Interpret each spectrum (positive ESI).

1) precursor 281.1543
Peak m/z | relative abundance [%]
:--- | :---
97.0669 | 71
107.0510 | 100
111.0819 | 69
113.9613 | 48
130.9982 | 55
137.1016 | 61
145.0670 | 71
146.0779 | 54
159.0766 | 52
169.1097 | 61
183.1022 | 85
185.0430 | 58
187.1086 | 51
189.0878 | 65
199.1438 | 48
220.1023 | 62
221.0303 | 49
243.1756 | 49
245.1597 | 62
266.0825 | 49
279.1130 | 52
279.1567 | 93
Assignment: Best ion formula, uncertain: C19H21O2+. This spectrum alone may not be enough to confirm it. Much of the strong signal is not assigned to this ion. RT 194 s.

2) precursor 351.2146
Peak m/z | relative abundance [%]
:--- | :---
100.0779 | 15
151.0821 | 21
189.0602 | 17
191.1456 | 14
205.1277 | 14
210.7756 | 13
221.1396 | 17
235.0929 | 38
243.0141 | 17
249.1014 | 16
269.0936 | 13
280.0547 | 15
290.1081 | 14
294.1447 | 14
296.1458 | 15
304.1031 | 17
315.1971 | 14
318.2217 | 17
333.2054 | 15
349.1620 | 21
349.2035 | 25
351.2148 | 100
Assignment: Best ion formula, uncertain: C18H32NaO5+. This spectrum alone may not be enough to confirm it. Much of the strong signal is not assigned to this ion. RT 213 s.

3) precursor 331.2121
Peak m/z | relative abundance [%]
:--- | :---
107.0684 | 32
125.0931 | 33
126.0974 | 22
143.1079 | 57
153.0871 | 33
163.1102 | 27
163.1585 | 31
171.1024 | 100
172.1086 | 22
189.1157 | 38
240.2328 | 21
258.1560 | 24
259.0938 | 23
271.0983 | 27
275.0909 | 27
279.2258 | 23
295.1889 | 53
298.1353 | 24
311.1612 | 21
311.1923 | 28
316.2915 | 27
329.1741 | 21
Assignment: Best ion formula, uncertain: C17H31O6+. Much of the strong signal is not assigned to this ion. RT 291 s.

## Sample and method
Source: Homo sapiens
Acquired on: maXis
Study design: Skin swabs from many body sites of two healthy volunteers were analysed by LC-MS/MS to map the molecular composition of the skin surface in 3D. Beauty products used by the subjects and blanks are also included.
Clinical group: healthy
Extract: ethanol-water (1:1)
Material: skin swab
Method: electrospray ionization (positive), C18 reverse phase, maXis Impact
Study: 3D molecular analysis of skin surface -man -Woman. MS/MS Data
